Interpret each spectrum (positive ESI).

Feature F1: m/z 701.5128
183.0414/9 "C5H12O5P+"
239.2385/7
263.2359/6
313.2738/11 "C19H37O3+"
573.4861/10
575.5035/100 "C37H67O4+ loss of C2H7O4P"
576.5076/40
577.5148/15
578.5200/7
698.4763/7
Best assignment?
C39H74O8P+; most likely C39H73O8P as [M+H]+. No structure assigned. Confidence 0.98. It comes off at 12.5 min.
Candidates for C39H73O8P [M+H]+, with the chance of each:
- 1-palmitoyl-2-linoleoyl-glycero-3-phosphoethanol, CCCCCC=CCC=CCCCCCCCC(=O)OC(COC(=O)CCCCCCCCCCCCCCC)COP(=O)(O)OCC, p=30%
- CCCCCC=CCC=CCCCCCCCC(=O)OCC(COP(=O)(O)OCC)OC(=O)CCCCCCCCCCCCCCC, p=13%
- CCCCCC=CCC=CCCCCCCCC(=O)OC(COC(=O)C(C)CCCCCCCCCCCCC)COP(=O)(O)OCC, p=3%
- none of these, p=54%

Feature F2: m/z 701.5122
95.0865/5 "C7H11+"
123.1166/5 "C9H15+"
183.0422/11 "C5H12O5P+"
239.2385/7
263.2368/8 "C18H31O+"
313.2746/11 "C19H37O3+"
337.2740/5 "C21H37O3+"
575.5037/100 "C37H67O4+ loss of C2H7O4P"
576.5068/40
577.5139/11
What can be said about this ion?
C39H74O8P+; most likely C39H73O8P as [M+H]+. No structure assigned. Confidence 1.00. It comes off at 13.1 min.
Candidates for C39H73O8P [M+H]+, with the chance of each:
- 1-palmitoyl-2-linoleoyl-glycero-3-phosphoethanol, CCCCCC=CCC=CCCCCCCCC(=O)OC(COC(=O)CCCCCCCCCCCCCCC)COP(=O)(O)OCC, p=30%
- CCCCCC=CCC=CCCCCCCCC(=O)OCC(COP(=O)(O)OCC)OC(=O)CCCCCCCCCCCCCCC, p=13%
- CCCCCC=CCC=CCCCCCCCC(=O)OC(COC(=O)C(C)CCCCCCCCCCCCC)COP(=O)(O)OCC, p=3%
- none of these, p=54%

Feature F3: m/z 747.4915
148.9978/72 "C2H7NaO4P+"
575.5057/40 "C37H67O4+ loss of C4H6NaO4P"
576.5066/10
603.5370/9 "C39H71O4+ loss of C2H2NaO4P"
621.4845/24
622.4882/11
623.5012/18 "C39H68NaO4+ loss of C2H5O4P"
744.4610/12
745.4748/100
747.4926/52 "C41H73NaO8P+ (precursor)"
What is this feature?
Composition C41H73NaO8P+; not identified further. Likely class: Glycerophospholipids. Confidence 0.95. It comes off at 12.4 min.

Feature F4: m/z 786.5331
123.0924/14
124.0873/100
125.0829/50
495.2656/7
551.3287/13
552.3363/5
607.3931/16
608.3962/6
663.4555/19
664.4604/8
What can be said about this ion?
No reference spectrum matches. No formula scored well. By mass alone: 124.0873 C6H10N3+, 123.0924 C7H11N2+. It comes off at 11.9 min.

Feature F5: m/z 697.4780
148.9993/48
239.2371/10 "C16H31O+"
313.2727/12
549.4888/27 "C35H65O4+ loss of C2H6NaO4P"
571.4724/24 "C35H64NaO4+ loss of C2H7O4P"
573.4831/17
575.5043/100 "C35H68NaO4+ loss of C2H3O4P"
576.5066/32
597.4856/10
697.4783/37 "C37H71NaO8P+ (precursor)"
What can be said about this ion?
C37H71NaO8P+; most likely C37H71O8P as [M+Na]+. No structure assigned. Confidence 0.77. It comes off at 12.4 min.
Candidates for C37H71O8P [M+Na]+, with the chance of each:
- CCCCCCC=CCCCCCCCC(=O)OC(COC(=O)CCCCCCCCCCCCCCC)COP(=O)(O)OCC, p=30%
- CCCCCCCCC=CCCCCCCCC(=O)OC(COC(=O)CCCCCCCCCCCCC)COP(=O)(O)OCC, p=5%
- CCCCC=CCCCCCCCC(=O)OC(COC(=O)CCCCCCCCCCCCCCCCC)COP(=O)(O)OCC, p=3%
- none of these, p=62%

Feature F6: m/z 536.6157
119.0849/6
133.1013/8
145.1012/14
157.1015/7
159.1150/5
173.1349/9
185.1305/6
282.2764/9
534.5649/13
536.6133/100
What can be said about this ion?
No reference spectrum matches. No formula scored well. By mass alone: 157.1015 C12H13+, 145.1012 C11H13+, 133.1013 C10H13+. It comes off at 12.4 min.

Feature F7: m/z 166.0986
83.0607/25 "C4H7N2+ loss of C4H5NO"
107.0608/10 "C6H7N2+ loss of C2H5NO"
120.0809/8
123.0769/11
124.0865/100 "C6H10N3+ loss of C2H2O"
125.0758/11
125.0874/13
147.0911/12
148.0887/10
164.1220/9
Annotation?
C8H12N3O+; most likely C8H11N3O as [M+H]+. No structure assigned. Confidence 0.86. It comes off at 13.1 min.
Candidates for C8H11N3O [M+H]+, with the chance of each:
- N-(2,5-dimethylpyrimidin-4-yl)acetamide, CC(=O)Nc1nc(C)ncc1C (in silico), p=9%
- CC(=O)Nc1cnc(C)nc1C (in silico), p=4%
- CC(=O)Nc1nc(C)cnc1C (in silico), p=4%
- none of these, p=83%

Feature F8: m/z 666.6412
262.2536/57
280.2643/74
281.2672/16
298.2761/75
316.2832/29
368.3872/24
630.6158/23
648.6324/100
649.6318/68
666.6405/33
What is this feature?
Tentative composition C42H84NO4+. Another ion of the same compound would help confirm this. It comes off at 11.5 min.

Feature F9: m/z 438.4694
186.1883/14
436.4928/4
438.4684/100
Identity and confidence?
Tentative composition C29H60NO+. This scan alone may not settle the call. It comes off at 11.8 min.

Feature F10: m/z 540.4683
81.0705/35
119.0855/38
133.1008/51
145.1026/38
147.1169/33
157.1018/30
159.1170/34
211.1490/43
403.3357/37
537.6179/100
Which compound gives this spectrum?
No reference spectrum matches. No formula scored well. By mass alone: 159.1170 C12H15+, 157.1018 C12H13+, 147.1169 C11H15+, 133.1008 C10H13+, 119.0855 C9H11+, 81.0705 C6H9+. It comes off at 12.9 min.

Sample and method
Source given for the study: food metagenome
Mass spectrometer: maXis
Material: Pepper_sweet_red_raw
Study: Qemistree Food data set with inputs
